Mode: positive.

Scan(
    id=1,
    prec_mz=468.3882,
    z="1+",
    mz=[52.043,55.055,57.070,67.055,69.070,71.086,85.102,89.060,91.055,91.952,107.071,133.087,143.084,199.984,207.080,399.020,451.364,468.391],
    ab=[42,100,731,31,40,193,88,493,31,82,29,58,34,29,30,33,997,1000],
    ann=["","C4H7+","C4H9+","","C5H9+","C5H11+","C6H13+","","","","","","","","","","C24H51O7+ loss of NH3","C24H54NO7+ (precursor)"]
)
Tentatively Hexaethylene glycol monododecyl ether, CCCCCCCCCCCCOCCOCCOCCOCCOCCOCCO or a related isomer (C24H50O7, [M+NH4]+). RT = 1.0 min Collision energy 53.
Possible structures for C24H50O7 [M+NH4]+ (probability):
  0.67 Hexaethylene glycol monododecyl ether, CCCCCCCCCCCCOCCOCCOCCOCCOCCOCCO
  0.33 not listed

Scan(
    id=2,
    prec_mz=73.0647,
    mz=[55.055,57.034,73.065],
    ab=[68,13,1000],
    ann=["C4H7+ loss of H2O","C3H5O+ loss of CH4","C4H9O+ (precursor)"]
)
C4H9O+; most likely C4H8O as [M+H]+. No structure assigned. RT = 1.0 min Collision energy 53.
Possible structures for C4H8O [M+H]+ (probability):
  0.43 Butanone, CCC(C)=O
  0.18 2-methylpropanal, CC(C)C=O
  0.06 Butanal, CCCC=O
  0.33 not listed

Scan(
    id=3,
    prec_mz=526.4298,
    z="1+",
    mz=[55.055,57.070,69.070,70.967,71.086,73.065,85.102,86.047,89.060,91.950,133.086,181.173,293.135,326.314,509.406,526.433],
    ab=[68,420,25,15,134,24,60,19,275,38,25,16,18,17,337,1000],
    ann=["C4H7+","C4H9+","C5H9+","","C5H11+","C4H9O+","C6H13+","","","","","","","","C27H57O8+ loss of NH3","C27H60NO8+ (precursor)"]
)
Tentatively CCCCCCCCCCCCCOCCOCCOCCOCCOCCOCCOCCO or a related isomer (C27H56O8, [M+NH4]+). RT = 1.0 min Collision energy 53.
Possible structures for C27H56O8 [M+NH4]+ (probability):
  0.51 CCCCCCCCCCCCCOCCOCCOCCOCCOCCOCCOCCO
  0.10 CC(C)CCCCCCCCCCOCCOCCOCCOCCOCCOCCOCCO
  0.39 not listed

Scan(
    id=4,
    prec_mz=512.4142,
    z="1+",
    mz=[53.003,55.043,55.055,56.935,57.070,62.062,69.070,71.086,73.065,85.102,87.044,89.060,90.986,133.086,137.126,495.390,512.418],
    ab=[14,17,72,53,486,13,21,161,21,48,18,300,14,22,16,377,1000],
    ann=["","","C4H7+","","C4H9+","","C5H9+","C5H11+","C4H9O+","C6H13+","","C4H9O2+","","C6H13O3+","","C26H55O8+ loss of NH3","C26H58NO8+ (precursor)"]
)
Tentatively Dodecylheptaglycol, CCCCCCCCCCCCOCCOCCOCCOCCOCCOCCOCCO or a related isomer (C26H54O8, [M+NH4]+). RT = 1.0 min Collision energy 53.
Possible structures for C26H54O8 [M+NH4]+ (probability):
  0.70 Dodecylheptaglycol, CCCCCCCCCCCCOCCOCCOCCOCCOCCOCCOCCO
  0.30 not listed

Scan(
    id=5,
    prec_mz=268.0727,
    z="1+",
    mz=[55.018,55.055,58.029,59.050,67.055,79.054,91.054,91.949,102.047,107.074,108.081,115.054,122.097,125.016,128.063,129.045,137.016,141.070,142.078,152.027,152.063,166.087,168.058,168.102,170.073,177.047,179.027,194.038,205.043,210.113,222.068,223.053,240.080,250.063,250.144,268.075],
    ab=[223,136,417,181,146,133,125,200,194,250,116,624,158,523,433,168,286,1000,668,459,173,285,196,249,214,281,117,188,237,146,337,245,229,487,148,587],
    ann=["C3H3O+","C4H7+","C2H4NO+","C3H7O+","C5H7+","C6H7+","C7H7+","","C8H6+•","C7H9N+•","C7H10N+","C9H7+","C8H12N+","C7H6Cl+","C10H8+•","","C8H6Cl+","C11H9+","C11H10+•","C8H7ClN+","C12H8+•","C9H12NO2+","C9H11ClN+","C9H14NO2+ loss of C4HClO","C9H13ClN+ loss of C4H2O3","C11H10Cl+ loss of C2H5NO3","C10H8ClO+ loss of C3H7NO2","C10H9ClNO+ loss of C3H6O2","","","C12H13ClNO+ loss of CH2O2","C12H12ClO2+ loss of CH3NO","C12H15ClNO2+ loss of CO","C13H13ClNO2+ loss of H2O","","C13H15ClNO3+ (precursor)"]
)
Ion formula probably C13H15ClNO3+. RT = 1.0 min Collision energy 53.

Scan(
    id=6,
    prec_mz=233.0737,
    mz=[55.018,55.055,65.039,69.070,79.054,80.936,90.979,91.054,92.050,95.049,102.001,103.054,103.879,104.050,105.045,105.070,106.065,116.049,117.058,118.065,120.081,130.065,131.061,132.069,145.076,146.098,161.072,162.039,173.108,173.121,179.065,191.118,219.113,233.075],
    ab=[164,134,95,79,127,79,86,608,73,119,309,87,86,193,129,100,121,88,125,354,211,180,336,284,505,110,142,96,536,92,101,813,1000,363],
    ann=["C3H3O+","C4H7+","C5H5+","C5H9+","C6H7+","","","C7H7+","C6H6N+","C6H7O+","C3H4NOS+","C8H7+","","C7H6N+","C6H5N2+","C8H9+","C7H8N+","C8H6N+","C8H7N+•","C8H8N+","C8H10N+","C9H8N+","C8H7N2+","C8H8N2+•","C9H9N2+ loss of C3H4OS","C10H12N+ loss of C2HNOS","C9H9N2O+ loss of C3H4S","C9H8NS+ loss of C3H5NO","C11H13N2+ loss of COS","","C9H11N2S+ loss of C3H2O","","","C12H13N2OS+ (precursor)"]
)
Composition C12H13N2OS+; not identified further. This ion alone may not settle the call. The spectrum may be mixed. RT = 1.0 min Collision energy 53.

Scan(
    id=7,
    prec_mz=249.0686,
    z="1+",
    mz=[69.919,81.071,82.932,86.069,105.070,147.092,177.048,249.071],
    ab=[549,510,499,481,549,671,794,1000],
    ann=["","C6H9+","","","C8H9+","C9H11N2+","C9H9N2S+ loss of C3H4O2","C12H13N2O2S+ (precursor)"]
)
Ion formula probably C12H13N2O2S+. RT = 1.0 min Collision energy 53.

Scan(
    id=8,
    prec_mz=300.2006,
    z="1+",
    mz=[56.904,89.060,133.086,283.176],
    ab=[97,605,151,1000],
    ann=["","C4H9O2+","C6H13O3+","C12H27O7+ loss of NH3"]
)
Tentatively Hexaethylene glycol, OCCOCCOCCOCCOCCOCCO (C12H26O7, [M+NH4]+). RT = 1.1 min Collision energy 53.
Possible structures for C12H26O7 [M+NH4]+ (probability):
  0.63 Hexaethylene glycol, OCCOCCOCCOCCOCCOCCO
  0.37 not listed

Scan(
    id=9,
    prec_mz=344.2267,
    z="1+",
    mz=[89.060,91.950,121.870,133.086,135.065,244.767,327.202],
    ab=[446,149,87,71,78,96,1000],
    ann=["C4H9O2+ (*CCOCCO)","","","C6H13O3+ (*CCOCCOCCO)","C5H11O4+","","C14H31O8+ loss of NH3"]
)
[M+NH4]+ of C14H30O8, probably heptaethylene glycol, OCCOCCOCCOCCOCCOCCOCCO. RT = 1.1 min Collision energy 53.
Possible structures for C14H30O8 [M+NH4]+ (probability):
  0.90 heptaethylene glycol, OCCOCCOCCOCCOCCOCCOCCO
  0.10 not listed

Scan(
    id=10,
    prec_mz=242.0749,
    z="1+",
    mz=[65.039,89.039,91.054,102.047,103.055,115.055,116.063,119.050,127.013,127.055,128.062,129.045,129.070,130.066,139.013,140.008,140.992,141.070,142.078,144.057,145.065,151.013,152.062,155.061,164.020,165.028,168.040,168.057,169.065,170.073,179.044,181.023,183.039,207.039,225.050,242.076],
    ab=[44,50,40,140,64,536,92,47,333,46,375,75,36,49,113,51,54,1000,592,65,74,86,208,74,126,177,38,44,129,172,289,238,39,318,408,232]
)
Tentatively Hydroxynorketamine, NC1(c2ccccc2Cl)CCCC(O)C1=O (C12H14ClNO2, [M+H]+). Likely class: Benzene and substituted derivatives. The selected precursor is its M+2 isotope peak. RT = 1.1 min Collision energy 53.

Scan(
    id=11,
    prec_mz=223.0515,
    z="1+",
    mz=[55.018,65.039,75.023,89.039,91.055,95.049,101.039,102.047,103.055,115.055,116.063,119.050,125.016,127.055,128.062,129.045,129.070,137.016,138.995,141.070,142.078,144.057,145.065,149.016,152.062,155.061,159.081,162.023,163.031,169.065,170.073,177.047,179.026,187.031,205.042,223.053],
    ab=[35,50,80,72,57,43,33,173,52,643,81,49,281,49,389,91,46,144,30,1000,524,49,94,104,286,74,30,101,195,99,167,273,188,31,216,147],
    ann=["","C5H5+","","C7H5+","C7H7+","C6H7O+","","C8H6+•","C8H7+","C9H7+","","C8H7O+","C7H6Cl+ loss of C5H6O2","C10H7+ loss of C2H5ClO2","C10H8+•","","C10H9+ loss of C2H3ClO2","C8H6Cl+ loss of C4H6O2","","C11H9+ loss of CH3ClO2","C11H10+•","","C10H9O+ loss of C2H3ClO","C9H6Cl+ loss of C3H6O2","C12H8+•","","","C10H7Cl+•","C10H8Cl+ loss of C2H4O2","C12H9O+ loss of H3ClO","C12H10O+•","C11H10Cl+ loss of CH2O2","C10H8ClO+ loss of C2H4O","","C12H10ClO+ loss of H2O","C12H12ClO2+ (precursor)"]
)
C12H12ClO2+; most likely C12H11ClO2 as [M+H]+. No structure assigned. RT = 1.1 min Collision energy 53.

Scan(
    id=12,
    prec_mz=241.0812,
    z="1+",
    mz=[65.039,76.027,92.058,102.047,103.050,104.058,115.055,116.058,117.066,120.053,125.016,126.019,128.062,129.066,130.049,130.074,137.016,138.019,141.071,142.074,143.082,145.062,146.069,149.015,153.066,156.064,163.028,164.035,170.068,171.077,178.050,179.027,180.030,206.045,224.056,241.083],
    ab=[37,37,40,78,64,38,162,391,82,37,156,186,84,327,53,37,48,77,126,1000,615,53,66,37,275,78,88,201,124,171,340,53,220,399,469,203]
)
Composition C12H15ClNO2+; not identified further. The selected precursor is its M+1 isotope peak. RT = 1.1 min Collision energy 53.

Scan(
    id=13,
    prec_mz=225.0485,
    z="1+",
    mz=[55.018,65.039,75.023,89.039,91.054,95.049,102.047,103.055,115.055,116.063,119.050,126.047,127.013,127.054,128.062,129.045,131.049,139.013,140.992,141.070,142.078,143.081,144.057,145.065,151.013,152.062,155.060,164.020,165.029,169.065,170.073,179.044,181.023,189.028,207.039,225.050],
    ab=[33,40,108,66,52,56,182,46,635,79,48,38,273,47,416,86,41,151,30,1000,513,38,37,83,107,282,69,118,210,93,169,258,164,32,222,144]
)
C12H12ClO2+; most likely C12H11ClO2 as [M+H]+. No structure assigned. The selected precursor is its M+2 isotope peak. RT = 1.1 min Collision energy 53.

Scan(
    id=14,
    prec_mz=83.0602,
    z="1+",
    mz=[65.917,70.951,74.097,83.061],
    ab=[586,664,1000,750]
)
Ion formula probably C4H7N2+. Much of the strong signal is not assigned to this ion. RT = 1.2 min Collision energy 53.

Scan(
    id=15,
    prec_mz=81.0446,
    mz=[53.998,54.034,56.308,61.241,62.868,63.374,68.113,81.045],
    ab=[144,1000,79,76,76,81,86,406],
    ann=["","C3H4N+ loss of HCN","","","","","","C4H5N2+ (precursor)"]
)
C4H5N2+; most likely C4H4N2 as [M+H]+. No structure assigned. RT = 1.2 min Collision energy 53.
Possible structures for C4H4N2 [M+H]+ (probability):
  0.29 Pyrimidine, c1cncnc1
  0.07 Pyridazine, c1ccnnc1
  0.07 Pyrazine, c1cnccn1
  0.57 not listed

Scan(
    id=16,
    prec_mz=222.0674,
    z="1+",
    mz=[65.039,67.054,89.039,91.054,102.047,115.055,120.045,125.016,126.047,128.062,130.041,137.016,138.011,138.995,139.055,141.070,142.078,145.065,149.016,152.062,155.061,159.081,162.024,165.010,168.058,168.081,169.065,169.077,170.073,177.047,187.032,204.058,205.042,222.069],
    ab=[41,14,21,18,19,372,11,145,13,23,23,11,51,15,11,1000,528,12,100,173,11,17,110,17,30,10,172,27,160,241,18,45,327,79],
    ann=["C5H5+","","","","","C9H7+","","C7H6Cl+ chlorobenzyl","","","","","C7H5ClN+ loss of C5H8O","","","C11H9+ loss of CH4ClNO","C11H10+•","","C9H6Cl+ loss of C3H7NO","C12H8+•","","","C10H7Cl+•","","","","C9H12ClN+•","","","C11H10Cl+ loss of CH3NO","","C12H11ClN+ loss of H2O","C12H10ClO+ loss of NH3","C12H13ClNO+ (precursor)"]
)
[M+H]+ of C12H12ClNO, probably Dehydronorketamine, NC1(c2ccccc2Cl)CCC=CC1=O. RT = 1.2 min Collision energy 53.
Possible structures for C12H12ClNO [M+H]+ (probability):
  0.76 Dehydronorketamine, NC1(c2ccccc2Cl)CCC=CC1=O
  0.24 not listed

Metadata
Organism: Rattus norvegicus
MS platform: Thermo Q Exactive Orbitrap
Treatment: vehicle (saline)
Time: 3 weeks treatment
Material: serum
Health: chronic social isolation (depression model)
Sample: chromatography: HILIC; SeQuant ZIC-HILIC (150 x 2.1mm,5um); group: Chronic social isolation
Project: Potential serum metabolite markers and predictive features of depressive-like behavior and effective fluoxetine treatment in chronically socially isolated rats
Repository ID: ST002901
